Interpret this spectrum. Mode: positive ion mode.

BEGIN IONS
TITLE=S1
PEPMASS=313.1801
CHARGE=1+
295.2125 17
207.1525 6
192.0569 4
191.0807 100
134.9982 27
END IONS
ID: The ion is C20H25O3+. This scan alone may not settle the call. Much of the strong signal is not assigned to this ion. Retention 13.7 min.

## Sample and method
Source: Homo sapiens
Acquired on: LTQ Orbitrap Velos
Time: 0 hours
Method: lipidomics, positive mode
Treatment: MERS-CoV delta16 mutant infection
Material: Calu-3 2B4 cells
Dataset: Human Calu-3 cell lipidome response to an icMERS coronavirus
